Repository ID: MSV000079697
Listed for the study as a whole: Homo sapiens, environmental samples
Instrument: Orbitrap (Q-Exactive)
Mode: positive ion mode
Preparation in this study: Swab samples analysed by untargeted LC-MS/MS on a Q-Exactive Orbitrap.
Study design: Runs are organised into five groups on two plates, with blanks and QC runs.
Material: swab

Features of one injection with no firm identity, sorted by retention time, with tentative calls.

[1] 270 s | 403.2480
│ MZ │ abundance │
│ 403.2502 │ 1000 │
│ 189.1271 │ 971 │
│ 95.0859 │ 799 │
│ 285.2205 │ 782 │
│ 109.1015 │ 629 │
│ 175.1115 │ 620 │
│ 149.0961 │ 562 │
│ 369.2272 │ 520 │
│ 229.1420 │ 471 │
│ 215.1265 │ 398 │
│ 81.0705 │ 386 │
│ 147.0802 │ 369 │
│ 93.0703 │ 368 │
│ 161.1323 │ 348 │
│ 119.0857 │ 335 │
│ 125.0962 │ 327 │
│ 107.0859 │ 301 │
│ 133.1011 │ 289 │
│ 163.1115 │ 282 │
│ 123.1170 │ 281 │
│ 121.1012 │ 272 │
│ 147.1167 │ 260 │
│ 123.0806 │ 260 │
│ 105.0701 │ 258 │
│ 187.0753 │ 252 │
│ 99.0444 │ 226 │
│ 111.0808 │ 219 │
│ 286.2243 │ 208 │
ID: Ion C24H35O5+, likely [M+H]+ of C24H34O5; structure open.
Fragment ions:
- 403.2502: C24H35O5+ precursor
- 285.2205: C20H29O+
- 189.1271: C13H17O+
- 187.0753: C12H11O2+
- 175.1115: C12H15O+
- 163.1115: C11H15O+
- 161.1323: C12H17+
- 147.1167: C11H15+
- 147.0802: C10H11O+
- 123.1170: C9H15+
- 119.0857: C9H11+
- 111.0808: C7H11O+
- 109.1015: C8H13+
- 107.0859: C8H11+
- 105.0701: C8H9+
- 99.0444: C5H7O2+
- 95.0859: C7H11+
- 93.0703: C7H9+
- 81.0705: C6H9+

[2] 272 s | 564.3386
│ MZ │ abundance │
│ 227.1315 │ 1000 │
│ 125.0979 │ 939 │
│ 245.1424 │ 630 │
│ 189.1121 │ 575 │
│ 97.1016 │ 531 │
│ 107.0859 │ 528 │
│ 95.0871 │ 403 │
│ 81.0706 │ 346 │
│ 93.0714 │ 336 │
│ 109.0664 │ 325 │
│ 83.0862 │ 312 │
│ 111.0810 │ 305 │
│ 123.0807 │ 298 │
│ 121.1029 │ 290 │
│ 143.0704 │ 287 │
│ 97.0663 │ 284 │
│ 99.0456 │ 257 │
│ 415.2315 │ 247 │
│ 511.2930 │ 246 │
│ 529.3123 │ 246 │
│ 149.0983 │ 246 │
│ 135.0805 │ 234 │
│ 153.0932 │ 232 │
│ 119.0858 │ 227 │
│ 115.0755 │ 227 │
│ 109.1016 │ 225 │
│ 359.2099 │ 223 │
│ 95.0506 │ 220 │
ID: The ion is C27H50NO11+. This scan alone may not settle the call.
Fragment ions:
- 511.2930: C27H43O9+ (2 H2O + NH3 lost)
- 415.2315: C21H35O8+
- 245.1424: C15H19NO2+•
- 227.1315: C15H17NO+•
- 189.1121: C9H17O4+
- 143.0704: C7H11O3+
- 119.0858: C9H11+
- 115.0755: C6H11O2+
- 111.0810: C7H11O+
- 109.1016: C8H13+
- 107.0859: C8H11+
- 97.1016: C7H13+
- 83.0862: C6H11+
- 81.0706: C6H9+

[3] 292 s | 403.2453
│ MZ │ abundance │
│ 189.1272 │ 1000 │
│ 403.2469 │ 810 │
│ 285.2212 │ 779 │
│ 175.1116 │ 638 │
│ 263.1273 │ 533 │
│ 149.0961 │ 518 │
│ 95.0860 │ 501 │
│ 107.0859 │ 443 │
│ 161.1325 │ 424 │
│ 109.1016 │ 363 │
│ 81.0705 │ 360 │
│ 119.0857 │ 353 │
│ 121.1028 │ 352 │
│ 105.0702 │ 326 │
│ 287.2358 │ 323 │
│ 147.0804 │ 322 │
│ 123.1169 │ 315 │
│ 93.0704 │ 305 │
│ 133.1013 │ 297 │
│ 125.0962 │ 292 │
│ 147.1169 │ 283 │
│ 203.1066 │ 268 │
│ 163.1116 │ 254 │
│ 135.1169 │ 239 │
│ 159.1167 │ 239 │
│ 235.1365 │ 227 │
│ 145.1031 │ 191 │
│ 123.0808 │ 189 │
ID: Ion C24H35O5+, likely [M+H]+ of C24H34O5; structure open.
Fragment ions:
- 403.2469: C24H35O5+ precursor
- 285.2212: C20H29O+
- 263.1273: C15H19O4+
- 203.1066: C13H15O2+
- 189.1272: C13H17O+
- 175.1116: C12H15O+
- 163.1116: C11H15O+
- 161.1325: C12H17+
- 159.1167: C12H15+
- 147.1169: C11H15+
- 147.0804: C10H11O+
- 135.1169: C10H15+
- 123.1169: C9H15+
- 119.0857: C9H11+
- 109.1016: C8H13+
- 107.0859: C8H11+
- 105.0702: C8H9+
- 95.0860: C7H11+
- 93.0704: C7H9+
- 81.0705: C6H9+

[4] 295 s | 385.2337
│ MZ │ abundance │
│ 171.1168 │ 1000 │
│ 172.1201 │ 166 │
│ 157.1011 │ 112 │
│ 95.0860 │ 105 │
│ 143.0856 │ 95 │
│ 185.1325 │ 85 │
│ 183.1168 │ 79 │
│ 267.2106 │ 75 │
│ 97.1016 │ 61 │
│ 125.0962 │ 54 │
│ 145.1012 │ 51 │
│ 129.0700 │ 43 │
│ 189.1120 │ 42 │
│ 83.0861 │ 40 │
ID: Tentative formulas, best first: C19H33N2O6+ 0.24. Low-mass fragments fit 171.1168 C13H15+, 157.1011 C12H13+, 145.1012 C11H13+, 143.0856 C11H11+, 97.1016 C7H13+, 95.0860 C7H11+.

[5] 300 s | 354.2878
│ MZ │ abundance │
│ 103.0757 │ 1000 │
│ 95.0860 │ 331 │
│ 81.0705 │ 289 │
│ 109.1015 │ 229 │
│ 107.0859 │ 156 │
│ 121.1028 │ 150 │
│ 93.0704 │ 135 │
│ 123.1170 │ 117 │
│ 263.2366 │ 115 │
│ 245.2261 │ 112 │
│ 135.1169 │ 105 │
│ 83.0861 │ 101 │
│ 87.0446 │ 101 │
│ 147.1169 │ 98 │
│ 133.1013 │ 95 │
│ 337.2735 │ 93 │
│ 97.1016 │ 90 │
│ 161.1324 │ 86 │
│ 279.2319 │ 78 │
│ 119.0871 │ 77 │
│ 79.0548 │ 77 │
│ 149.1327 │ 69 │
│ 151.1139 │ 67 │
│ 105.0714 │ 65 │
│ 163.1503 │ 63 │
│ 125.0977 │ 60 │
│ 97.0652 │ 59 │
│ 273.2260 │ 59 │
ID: Low-mass fragments fit 161.1324 C12H17+, 149.1327 C11H17+, 147.1169 C11H15+, 135.1169 C10H15+, 123.1170 C9H15+, 109.1015 C8H13+, 107.0859 C8H11+, 103.0757 C5H11O2+, 97.1016 C7H13+, 97.0652 C6H9O+, 95.0860 C7H11+, 93.0704 C7H9+, 87.0446 C4H7O2+, 83.0861 C6H11+, 81.0705 C6H9+, 79.0548 C6H7+.

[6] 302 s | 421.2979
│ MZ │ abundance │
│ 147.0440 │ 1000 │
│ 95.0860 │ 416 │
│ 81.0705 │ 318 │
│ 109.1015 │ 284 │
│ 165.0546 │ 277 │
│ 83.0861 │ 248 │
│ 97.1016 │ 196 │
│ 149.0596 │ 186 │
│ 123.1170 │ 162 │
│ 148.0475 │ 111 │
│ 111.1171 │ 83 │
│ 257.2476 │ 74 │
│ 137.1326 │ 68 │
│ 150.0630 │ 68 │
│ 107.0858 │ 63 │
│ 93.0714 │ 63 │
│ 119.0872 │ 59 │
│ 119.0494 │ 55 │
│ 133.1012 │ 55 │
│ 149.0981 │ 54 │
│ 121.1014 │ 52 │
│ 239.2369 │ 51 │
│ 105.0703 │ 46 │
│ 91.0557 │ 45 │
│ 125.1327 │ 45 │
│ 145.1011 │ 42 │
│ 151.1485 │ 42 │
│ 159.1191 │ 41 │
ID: Tentative formulas, best first: C22H45O5S+ 0.38. Low-mass fragments fit 137.1326 C10H17+, 123.1170 C9H15+, 111.1171 C8H15+, 109.1015 C8H13+, 107.0858 C8H11+, 97.1016 C7H13+, 95.0860 C7H11+, 83.0861 C6H11+, 81.0705 C6H9+.

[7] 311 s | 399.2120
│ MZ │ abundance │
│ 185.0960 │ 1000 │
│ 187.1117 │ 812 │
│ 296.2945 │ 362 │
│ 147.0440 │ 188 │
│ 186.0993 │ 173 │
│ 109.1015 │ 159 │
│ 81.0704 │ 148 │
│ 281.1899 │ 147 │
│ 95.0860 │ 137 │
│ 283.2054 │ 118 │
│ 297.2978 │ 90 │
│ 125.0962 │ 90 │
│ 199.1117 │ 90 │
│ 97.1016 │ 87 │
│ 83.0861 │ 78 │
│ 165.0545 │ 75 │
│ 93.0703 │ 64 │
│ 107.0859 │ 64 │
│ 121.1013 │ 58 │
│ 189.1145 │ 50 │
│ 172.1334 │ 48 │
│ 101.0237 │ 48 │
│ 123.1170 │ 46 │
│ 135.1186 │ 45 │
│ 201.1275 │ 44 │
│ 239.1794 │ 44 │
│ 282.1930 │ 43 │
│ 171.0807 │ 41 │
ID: Low-mass fragments fit 109.1015 C8H13+, 107.0859 C8H11+, 97.1016 C7H13+, 95.0860 C7H11+, 93.0703 C7H9+, 83.0861 C6H11+, 81.0704 C6H9+.

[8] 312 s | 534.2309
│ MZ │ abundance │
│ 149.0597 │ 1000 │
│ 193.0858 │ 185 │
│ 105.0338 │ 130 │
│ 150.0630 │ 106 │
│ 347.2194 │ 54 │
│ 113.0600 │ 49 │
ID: Ion C27H36NO10+, likely [M+NH4]+ of C27H32O10; structure open.
Fragment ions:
- 193.0858: C11H13O3+
- 149.0597: C9H9O2+
- 113.0600: C6H9O2+
- 105.0338: C7H5O+
Ranked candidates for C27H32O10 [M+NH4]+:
- O=C(CCCC(=O)OCCOCCOC(=O)c1ccccc1)OCCOCCOC(=O)c1ccccc1 (in silico), p=17%
- CC(CC(=O)OCCOCCOC(=O)c1ccccc1)C(=O)OCCOCCOC(=O)c1ccccc1 (in silico), p=3%
- other, p=80%

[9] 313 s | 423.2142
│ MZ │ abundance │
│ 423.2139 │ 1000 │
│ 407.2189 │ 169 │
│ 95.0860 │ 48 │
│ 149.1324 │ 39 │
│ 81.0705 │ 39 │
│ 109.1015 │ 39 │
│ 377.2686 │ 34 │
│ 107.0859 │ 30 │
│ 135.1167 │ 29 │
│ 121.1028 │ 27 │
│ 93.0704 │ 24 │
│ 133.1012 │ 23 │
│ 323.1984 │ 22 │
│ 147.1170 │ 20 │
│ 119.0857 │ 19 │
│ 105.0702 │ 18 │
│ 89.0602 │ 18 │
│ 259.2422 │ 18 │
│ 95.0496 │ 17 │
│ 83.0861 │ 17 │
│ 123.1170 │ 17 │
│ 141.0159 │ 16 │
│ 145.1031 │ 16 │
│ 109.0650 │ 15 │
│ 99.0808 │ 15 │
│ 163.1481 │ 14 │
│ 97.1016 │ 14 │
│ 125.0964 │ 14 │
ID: Ion C24H32NaO5+, likely [M+Na]+ of C24H32O5; structure open.
Fragment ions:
- 423.2139: C24H32NaO5+ precursor
- 323.1984: C20H28NaO2+
- 163.1481: C12H19+
- 149.1324: C11H17+
- 147.1170: C11H15+
- 141.0159: C4H6NaO4+
- 135.1167: C10H15+
- 123.1170: C9H15+
- 119.0857: C9H11+
- 109.1015: C8H13+
- 109.0650: C7H9O+
- 107.0859: C8H11+
- 105.0702: C8H9+
- 99.0808: C6H11O+
- 97.1016: C7H13+
- 95.0860: C7H11+
- 95.0496: C6H7O+
- 93.0704: C7H9+
- 83.0861: C6H11+
- 81.0705: C6H9+
Ranked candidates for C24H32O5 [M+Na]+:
- Abiesadine q, CC(C)c1ccc2c(c1)C(=O)CC1C(C)(COC(=O)CCC(=O)O)CCCC21C, p=21%
- other, p=79%

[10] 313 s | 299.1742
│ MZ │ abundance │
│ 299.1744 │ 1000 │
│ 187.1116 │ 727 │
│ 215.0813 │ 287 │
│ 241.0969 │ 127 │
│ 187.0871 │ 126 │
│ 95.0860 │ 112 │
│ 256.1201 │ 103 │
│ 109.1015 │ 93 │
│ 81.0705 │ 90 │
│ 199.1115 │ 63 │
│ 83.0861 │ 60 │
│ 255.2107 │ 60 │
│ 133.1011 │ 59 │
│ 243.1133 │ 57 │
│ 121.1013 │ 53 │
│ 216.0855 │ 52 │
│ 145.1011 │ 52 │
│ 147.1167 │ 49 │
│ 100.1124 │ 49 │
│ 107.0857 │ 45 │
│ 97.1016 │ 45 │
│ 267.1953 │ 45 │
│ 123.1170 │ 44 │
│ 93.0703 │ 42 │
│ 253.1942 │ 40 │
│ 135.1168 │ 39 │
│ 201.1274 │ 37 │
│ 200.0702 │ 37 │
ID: Best ion formula, uncertain: C18H23N2O2+.
Fragment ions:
- 299.1744: C18H23N2O2+ precursor
- 256.1201: C15H16N2O2+•
- 243.1133: C14H15N2O2+ (C4H8 lost)
- 241.0969: C14H13N2O2+ (C4H10 lost)
- 215.0813: C12H11N2O2+ (C6H12 lost)
- 201.1274: C14H17O+ (C4H6N2O lost)
- 200.0702: C12H10NO2+ (C6H13N lost)
- 199.1115: C14H15O+
- 187.1116: C13H15O+
- 187.0871: C11H11N2O+
- 147.1167: C11H15+
- 145.1011: C11H13+
- 135.1168: C10H15+
- 123.1170: C9H15+
- 109.1015: C8H13+
- 107.0857: C8H11+
- 100.1124: C6H14N+
- 97.1016: C7H13+
- 95.0860: C7H11+
- 93.0703: C7H9+
- 83.0861: C6H11+
- 81.0705: C6H9+

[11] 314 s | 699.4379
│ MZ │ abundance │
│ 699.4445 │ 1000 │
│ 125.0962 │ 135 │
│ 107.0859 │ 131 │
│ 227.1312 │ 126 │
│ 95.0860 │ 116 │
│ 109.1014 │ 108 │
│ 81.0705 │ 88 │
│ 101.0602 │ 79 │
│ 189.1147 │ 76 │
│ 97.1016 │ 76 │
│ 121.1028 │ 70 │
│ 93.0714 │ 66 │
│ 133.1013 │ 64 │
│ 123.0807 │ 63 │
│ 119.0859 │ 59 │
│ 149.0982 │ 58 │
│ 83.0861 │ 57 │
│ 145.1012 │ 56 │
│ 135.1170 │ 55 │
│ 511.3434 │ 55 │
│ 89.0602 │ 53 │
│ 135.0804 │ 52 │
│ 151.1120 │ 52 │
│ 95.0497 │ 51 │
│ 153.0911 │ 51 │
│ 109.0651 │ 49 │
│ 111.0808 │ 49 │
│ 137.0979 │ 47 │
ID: Low-mass fragments fit 151.1120 C10H15O+, 145.1012 C11H13+, 135.1170 C10H15+, 119.0859 C9H11+, 111.0808 C7H11O+, 109.1014 C8H13+, 109.0651 C7H9O+, 107.0859 C8H11+, 101.0602 C5H9O2+, 97.1016 C7H13+, 95.0860 C7H11+, 95.0497 C6H7O+, 89.0602 C4H9O2+, 83.0861 C6H11+, 81.0705 C6H9+.

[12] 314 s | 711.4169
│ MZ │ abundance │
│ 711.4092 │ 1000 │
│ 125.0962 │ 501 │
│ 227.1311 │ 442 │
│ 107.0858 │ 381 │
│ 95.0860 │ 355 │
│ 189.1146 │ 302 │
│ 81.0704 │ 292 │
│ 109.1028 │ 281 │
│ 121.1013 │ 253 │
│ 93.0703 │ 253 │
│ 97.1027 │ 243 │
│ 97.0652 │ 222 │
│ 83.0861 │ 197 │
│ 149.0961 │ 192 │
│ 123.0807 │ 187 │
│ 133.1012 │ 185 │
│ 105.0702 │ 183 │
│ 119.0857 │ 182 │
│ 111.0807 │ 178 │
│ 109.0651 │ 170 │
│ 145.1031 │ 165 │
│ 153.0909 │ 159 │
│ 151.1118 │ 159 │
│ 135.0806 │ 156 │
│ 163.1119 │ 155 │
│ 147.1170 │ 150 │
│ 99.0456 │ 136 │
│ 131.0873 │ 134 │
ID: Low-mass fragments fit 163.1119 C11H15O+, 151.1118 C10H15O+, 147.1170 C11H15+, 119.0857 C9H11+, 111.0807 C7H11O+, 109.0651 C7H9O+, 107.0858 C8H11+, 105.0702 C8H9+, 97.0652 C6H9O+, 95.0860 C7H11+, 93.0703 C7H9+, 83.0861 C6H11+, 81.0704 C6H9+.

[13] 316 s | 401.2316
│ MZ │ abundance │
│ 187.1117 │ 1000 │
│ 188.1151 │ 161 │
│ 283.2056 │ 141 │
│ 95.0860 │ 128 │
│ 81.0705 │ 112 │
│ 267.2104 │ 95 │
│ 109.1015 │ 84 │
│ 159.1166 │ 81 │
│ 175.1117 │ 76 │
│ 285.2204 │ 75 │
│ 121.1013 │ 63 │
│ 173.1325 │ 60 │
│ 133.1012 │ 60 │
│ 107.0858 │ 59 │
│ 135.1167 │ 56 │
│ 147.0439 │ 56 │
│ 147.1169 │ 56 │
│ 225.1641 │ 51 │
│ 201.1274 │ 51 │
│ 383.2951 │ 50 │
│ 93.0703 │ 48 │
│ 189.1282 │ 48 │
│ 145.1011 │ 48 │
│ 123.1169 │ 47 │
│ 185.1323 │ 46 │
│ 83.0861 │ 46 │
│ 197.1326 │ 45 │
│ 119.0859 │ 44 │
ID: [M+H]+ of C24H32O5; a weak lead is Abiesadine q, CC(C)c1ccc2c(c1)C(=O)CC1C(C)(COC(=O)CCC(=O)O)CCCC21C or something close to it. Likely class: Prenol lipids.
Fragment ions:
- 285.2204: C20H29O+
- 283.2056: C20H27O+
- 267.2104: C20H27+
- 225.1641: C17H21+
- 201.1274: C14H17O+
- 197.1326: C15H17+
- 189.1282: C13H17O+
- 187.1117: C13H15O+
- 185.1323: C14H17+
- 175.1117: C12H15O+
- 173.1325: C13H17+
- 159.1166: C12H15+
- 147.1169: C11H15+
- 147.0439: C9H7O2+
- 145.1011: C11H13+
- 135.1167: C10H15+
- 123.1169: C9H15+
- 119.0859: C9H11+
- 109.1015: C8H13+
- 107.0858: C8H11+
- 95.0860: C7H11+
- 93.0703: C7H9+
- 83.0861: C6H11+
- 81.0705: C6H9+
Ranked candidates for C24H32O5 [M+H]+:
- Abiesadine q, CC(C)c1ccc2c(c1)C(=O)CC1C(C)(COC(=O)CCC(=O)O)CCCC21C, p=44%
- COC(=O)CC(=O)OCC1(C)CCCC2(C)c3ccc(C(C)C)cc3C(=O)CC12 (in silico), p=4%
- other, p=52%

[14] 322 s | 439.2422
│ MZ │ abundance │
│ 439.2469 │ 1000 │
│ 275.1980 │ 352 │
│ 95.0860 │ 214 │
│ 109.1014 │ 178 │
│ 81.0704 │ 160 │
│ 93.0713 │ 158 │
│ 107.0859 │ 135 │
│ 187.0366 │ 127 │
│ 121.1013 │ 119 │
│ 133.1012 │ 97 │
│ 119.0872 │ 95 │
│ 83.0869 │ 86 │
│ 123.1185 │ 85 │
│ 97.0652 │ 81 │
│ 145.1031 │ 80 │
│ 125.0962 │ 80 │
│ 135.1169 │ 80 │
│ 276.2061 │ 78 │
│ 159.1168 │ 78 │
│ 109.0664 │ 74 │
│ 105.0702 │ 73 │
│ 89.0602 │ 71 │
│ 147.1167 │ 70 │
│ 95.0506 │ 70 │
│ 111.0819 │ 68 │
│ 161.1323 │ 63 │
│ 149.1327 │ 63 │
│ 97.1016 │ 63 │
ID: Low-mass fragments fit 161.1323 C12H17+, 159.1168 C12H15+, 149.1327 C11H17+, 147.1167 C11H15+, 135.1169 C10H15+, 109.1014 C8H13+, 107.0859 C8H11+, 105.0702 C8H9+, 97.1016 C7H13+, 97.0652 C6H9O+, 95.0860 C7H11+, 89.0602 C4H9O2+, 81.0704 C6H9+.

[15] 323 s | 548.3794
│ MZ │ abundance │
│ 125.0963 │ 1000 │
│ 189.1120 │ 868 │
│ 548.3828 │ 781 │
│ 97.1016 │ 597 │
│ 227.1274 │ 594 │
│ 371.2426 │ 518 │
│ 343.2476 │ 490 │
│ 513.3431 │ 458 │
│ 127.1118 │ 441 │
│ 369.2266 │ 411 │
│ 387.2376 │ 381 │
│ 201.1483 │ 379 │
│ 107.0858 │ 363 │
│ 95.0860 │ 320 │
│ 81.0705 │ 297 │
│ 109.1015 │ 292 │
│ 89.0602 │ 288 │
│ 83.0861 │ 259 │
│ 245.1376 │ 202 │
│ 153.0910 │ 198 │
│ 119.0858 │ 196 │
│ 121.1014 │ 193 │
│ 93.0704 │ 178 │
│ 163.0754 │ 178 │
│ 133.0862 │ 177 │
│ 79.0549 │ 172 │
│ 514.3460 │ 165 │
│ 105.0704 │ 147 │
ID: Best ion formula, uncertain: C28H54NO9+.
Fragment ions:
- 548.3828: C28H54NO9+ precursor
- 513.3431: C28H49O8+ (H2O + NH3 lost)
- 387.2376: C20H35O7+
- 371.2426: C20H35O6+
- 343.2476: C19H35O5+
- 245.1376: C12H21O5+
- 227.1274: C12H19O4+
- 201.1483: C11H21O3+
- 189.1120: C9H17O4+
- 163.0754: C10H11O2+
- 153.0910: C9H13O2+
- 127.1118: C8H15O+
- 119.0858: C9H11+
- 109.1015: C8H13+
- 107.0858: C8H11+
- 105.0704: C8H9+
- 97.1016: C7H13+
- 95.0860: C7H11+
- 93.0704: C7H9+
- 89.0602: C4H9O2+
- 83.0861: C6H11+
- 81.0705: C6H9+
- 79.0549: C6H7+

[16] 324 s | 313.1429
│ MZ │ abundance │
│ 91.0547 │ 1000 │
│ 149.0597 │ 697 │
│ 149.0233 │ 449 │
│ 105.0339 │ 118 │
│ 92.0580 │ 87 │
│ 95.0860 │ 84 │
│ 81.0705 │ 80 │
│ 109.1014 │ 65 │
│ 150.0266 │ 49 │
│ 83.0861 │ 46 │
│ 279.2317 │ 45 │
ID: Ion C19H21O4+, likely [M+H]+ of C19H20O4; structure open.
Fragment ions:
- 149.0597: C9H9O2+
- 149.0233: C8H5O3+
- 109.1014: C8H13+
- 105.0339: C7H5O+
- 95.0860: C7H11+
- 91.0547: C7H7+
- 83.0861: C6H11+
- 81.0705: C6H9+

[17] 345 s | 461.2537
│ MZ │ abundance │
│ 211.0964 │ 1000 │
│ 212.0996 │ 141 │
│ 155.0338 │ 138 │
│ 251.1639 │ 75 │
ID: Ion C26H37O7+, likely [M+H]+ of C26H36O7; structure open.
Fragment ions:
- 251.1639: C15H23O3+
- 211.0964: C11H15O4+
- 155.0338: C7H7O4+
Ranked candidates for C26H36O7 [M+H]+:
- CC(C)CC(=O)c1c(O)cc(O)c(C(CC(C)C)C2=C(O)C(C)(C)C(=O)C(C)(C)C2=O)c1O, p=34%
- CC(C)CC(=O)c1c(O)cc(O)c2c1OC1(O)C(=C(O)C(C)(C)C(=O)C1(C)C)C2CC(C)C, p=12%
- CCCCC(=O)c1c(O)cc(O)c(C(CC(C)C)C2=C(O)C(C)(C)C(=O)C(C)(C)C2=O)c1O, p=9%
- other, p=45%

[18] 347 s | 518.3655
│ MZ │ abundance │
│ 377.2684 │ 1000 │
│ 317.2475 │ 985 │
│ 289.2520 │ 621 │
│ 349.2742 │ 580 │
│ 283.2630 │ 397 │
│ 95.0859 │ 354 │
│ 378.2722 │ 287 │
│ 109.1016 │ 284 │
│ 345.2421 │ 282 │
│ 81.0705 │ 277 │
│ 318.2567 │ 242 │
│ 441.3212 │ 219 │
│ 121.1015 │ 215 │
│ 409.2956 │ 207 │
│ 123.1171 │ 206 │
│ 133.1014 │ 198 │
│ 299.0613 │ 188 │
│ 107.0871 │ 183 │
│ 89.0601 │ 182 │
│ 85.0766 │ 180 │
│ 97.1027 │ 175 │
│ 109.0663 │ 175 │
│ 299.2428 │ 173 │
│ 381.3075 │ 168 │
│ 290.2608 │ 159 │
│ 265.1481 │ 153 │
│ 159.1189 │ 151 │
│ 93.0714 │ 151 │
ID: Low-mass fragments fit 123.1171 C9H15+, 109.1016 C8H13+, 95.0859 C7H11+, 89.0601 C4H9O2+, 85.0766 C4H9N2+, 81.0705 C6H9+.

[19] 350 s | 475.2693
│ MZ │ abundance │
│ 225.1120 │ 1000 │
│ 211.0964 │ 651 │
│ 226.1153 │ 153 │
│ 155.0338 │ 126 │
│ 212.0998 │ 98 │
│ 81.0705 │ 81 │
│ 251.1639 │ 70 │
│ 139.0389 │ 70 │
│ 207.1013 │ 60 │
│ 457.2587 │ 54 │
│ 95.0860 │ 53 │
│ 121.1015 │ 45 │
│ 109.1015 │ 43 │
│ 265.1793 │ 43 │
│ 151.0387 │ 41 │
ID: Low-mass fragments fit 139.0389 C7H7O3+, 95.0860 C7H11+, 81.0705 C6H9+.
